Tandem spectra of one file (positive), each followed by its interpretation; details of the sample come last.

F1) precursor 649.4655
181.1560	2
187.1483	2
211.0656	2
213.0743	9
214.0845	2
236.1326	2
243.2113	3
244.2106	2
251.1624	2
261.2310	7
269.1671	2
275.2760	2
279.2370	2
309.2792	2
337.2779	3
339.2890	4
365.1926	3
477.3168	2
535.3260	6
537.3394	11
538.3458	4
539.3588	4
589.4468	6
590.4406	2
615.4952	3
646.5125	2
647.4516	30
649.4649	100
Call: Tentative composition C36H66NaO8+. This ion alone may not settle the call. tR 619 s.

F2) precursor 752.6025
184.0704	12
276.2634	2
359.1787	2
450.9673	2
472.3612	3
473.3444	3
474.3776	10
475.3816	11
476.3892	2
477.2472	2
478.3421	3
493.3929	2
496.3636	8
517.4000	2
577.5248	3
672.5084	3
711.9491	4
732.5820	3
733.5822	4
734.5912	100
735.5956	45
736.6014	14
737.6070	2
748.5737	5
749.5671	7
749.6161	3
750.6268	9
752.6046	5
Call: Tentative composition C44H82NO8+. The call may need more than this one scan. Confidence 0.65. tR 606 s.
Assigned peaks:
- 752.6046 = precursor
- 734.5912 = C44H80NO7+ (loss of H2O)
- 496.3636 = C28H50NO6+
- 474.3776 = C26H52NO6+

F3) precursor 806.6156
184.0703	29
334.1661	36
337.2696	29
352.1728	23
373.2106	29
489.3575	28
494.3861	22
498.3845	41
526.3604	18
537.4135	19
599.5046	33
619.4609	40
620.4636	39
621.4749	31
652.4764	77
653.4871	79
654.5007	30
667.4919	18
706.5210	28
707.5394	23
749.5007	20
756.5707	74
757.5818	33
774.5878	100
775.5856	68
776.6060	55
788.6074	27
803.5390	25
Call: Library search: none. No formula scored well. Precursor loses H2O to 788.6074, CH2O to 776.6060, CH4O to 774.5878. tR 616 s.

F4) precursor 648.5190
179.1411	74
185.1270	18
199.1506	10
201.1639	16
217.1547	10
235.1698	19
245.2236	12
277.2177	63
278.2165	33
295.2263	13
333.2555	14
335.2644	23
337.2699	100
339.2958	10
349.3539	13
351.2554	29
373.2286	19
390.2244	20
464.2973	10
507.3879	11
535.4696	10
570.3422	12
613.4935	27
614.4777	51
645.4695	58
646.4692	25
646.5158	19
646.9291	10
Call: Tentative composition C39H70NO6+. This scan alone may not settle the call. Much of the strong signal is not assigned to this ion. tR 601 s.

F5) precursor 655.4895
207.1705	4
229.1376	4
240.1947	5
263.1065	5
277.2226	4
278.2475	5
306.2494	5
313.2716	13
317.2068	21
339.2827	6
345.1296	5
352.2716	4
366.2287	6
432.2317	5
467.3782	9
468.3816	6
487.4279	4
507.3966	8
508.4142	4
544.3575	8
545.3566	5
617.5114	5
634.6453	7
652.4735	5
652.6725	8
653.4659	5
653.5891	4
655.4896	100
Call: Tentative composition C39H68NaO6+. This ion alone may not settle the call. tR 625 s.

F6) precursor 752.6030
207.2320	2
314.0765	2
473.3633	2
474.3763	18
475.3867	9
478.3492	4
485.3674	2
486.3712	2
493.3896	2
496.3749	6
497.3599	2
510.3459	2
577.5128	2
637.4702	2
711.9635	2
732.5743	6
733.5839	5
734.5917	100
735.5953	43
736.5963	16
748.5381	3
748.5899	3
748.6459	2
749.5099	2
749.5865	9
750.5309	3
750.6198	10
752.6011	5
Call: Tentative composition C44H82NO8+. The call may need more than this one scan. Confidence 0.59. tR 607 s.
Assigned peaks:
- 752.6011 = precursor
- 734.5917 = C44H80NO7+ (loss of H2O)
- 474.3763 = C26H52NO6+

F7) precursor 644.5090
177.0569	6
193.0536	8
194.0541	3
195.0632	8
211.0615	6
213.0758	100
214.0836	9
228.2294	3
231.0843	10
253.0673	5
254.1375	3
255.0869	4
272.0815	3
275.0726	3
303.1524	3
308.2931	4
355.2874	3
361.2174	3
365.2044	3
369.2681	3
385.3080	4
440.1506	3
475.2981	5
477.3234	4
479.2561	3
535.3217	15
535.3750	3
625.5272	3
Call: Tentative composition C36H70NO8+. This scan alone may not settle the call. Confidence 0.69. tR 620 s.
Assigned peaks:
- 213.0758 = C10H13O5+

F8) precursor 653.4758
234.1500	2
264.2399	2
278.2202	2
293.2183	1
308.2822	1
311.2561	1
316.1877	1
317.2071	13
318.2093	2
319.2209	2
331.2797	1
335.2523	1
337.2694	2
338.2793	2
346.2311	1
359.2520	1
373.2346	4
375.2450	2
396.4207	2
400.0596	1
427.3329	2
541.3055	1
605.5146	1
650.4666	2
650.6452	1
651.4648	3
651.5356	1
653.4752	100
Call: Tentative composition C39H66NaO6+. This ion alone may not settle the call. tR 600 s.

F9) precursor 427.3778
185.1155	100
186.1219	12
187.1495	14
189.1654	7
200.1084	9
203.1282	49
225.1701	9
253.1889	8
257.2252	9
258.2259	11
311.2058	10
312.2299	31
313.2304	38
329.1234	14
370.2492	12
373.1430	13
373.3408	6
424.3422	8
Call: Tentative composition C26H51O4+. tR 606 s.

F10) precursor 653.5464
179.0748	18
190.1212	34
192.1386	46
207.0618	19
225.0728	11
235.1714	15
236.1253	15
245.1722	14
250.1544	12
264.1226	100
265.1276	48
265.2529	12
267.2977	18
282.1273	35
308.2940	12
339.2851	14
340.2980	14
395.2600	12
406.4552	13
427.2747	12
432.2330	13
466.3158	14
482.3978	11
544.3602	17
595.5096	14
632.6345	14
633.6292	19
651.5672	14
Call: Tentative composition C38H73N2O6+. This ion alone may not settle the call. tR 632 s.

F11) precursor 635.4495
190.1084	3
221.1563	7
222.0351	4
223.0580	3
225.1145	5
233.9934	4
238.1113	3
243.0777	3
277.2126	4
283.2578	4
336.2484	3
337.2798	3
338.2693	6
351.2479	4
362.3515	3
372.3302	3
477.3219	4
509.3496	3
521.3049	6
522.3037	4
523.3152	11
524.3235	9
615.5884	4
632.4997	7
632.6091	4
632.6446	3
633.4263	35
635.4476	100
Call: Tentative composition C35H64NaO8+. This ion alone may not settle the call. tR 609 s.

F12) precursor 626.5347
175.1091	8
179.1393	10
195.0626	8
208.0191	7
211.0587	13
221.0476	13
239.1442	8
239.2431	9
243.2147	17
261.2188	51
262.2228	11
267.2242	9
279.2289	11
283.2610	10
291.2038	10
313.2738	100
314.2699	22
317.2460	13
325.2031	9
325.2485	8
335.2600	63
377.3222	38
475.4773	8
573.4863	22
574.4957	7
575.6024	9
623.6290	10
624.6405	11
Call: Tentative composition C37H72NO6+. Likely class: Glycerolipids. Confidence 0.89. tR 613 s.
Assigned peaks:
- 573.4863 = C37H65O4+ (loss of 2 H2O + NH3)
- 335.2600 = C24H33N+•
- 317.2460 = C21H33O2+
- 314.2699 = C18H36NO3+
- 313.2738 = C19H37O3+

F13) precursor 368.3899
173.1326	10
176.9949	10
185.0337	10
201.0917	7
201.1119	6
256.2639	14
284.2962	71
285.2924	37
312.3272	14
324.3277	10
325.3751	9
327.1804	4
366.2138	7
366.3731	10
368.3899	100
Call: Composition C24H50NO+; not identified further. This scan alone may not settle the call. tR 612 s.

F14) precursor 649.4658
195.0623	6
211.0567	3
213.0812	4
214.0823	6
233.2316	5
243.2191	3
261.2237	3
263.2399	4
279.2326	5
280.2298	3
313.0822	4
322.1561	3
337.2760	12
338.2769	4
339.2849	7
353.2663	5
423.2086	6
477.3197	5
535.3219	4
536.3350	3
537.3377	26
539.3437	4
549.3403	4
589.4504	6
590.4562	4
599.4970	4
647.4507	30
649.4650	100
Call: Tentative composition C36H66NaO8+. This ion alone may not settle the call. tR 618 s.

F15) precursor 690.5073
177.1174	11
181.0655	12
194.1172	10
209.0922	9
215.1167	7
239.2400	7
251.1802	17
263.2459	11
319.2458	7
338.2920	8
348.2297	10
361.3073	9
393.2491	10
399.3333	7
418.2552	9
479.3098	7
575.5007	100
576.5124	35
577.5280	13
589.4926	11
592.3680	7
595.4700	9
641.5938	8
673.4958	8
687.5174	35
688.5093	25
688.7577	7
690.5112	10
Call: Tentative composition C37H73NO8P+. Likely class: Glycerophospholipids. Confidence 0.81. tR 625 s.
Assigned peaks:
- 690.5112 = precursor
- 595.4700 = C32H68O7P+ (loss of C5H5NO)
- 589.4926 = C34H70O5P+ (loss of C3H3NO3)
- 576.5124 = C33H71NO4P+ (loss of C4H2O4)
- 418.2552 = C17H41NO8P+
- 348.2297 = C17H35NO4P+
- 251.1802 = C19H23+
- 194.1172 = C11H16NO2+
- 181.0655 = C13H9O+

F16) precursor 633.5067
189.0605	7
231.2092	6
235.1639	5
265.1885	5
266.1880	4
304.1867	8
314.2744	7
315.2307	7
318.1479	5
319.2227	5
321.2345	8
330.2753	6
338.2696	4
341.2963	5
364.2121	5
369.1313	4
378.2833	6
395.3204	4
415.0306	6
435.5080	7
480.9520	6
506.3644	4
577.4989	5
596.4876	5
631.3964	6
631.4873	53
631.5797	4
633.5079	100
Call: Tentative composition C39H69O6+. This scan alone may not settle the call. tR 633 s.

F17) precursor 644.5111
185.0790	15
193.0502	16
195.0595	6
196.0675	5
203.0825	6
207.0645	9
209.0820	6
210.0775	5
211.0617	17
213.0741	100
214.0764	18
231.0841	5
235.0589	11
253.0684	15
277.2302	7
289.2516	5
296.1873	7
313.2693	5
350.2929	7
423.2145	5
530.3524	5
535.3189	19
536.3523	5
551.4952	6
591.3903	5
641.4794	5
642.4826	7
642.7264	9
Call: Tentative composition C36H70NO8+. This scan alone may not settle the call. tR 618 s.

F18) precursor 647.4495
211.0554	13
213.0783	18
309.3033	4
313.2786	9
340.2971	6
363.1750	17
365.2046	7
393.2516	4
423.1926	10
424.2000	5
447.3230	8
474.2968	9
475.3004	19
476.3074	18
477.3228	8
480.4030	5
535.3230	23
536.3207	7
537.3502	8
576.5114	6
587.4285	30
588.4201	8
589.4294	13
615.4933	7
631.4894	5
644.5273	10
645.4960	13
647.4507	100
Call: Tentative composition C36H64NaO8+. This scan alone may not settle the call. tR 623 s.

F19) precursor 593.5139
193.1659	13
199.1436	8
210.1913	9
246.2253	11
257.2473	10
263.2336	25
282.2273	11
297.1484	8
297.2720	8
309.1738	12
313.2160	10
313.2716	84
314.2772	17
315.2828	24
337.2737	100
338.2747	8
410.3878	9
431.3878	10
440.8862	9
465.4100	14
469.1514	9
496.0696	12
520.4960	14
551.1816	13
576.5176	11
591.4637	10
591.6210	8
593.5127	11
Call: C37H69O5+; most likely C37H68O5 as [M+H]+. No structure assigned. tR 627 s.

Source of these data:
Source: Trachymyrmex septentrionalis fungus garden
Instrument: maXis
Sample: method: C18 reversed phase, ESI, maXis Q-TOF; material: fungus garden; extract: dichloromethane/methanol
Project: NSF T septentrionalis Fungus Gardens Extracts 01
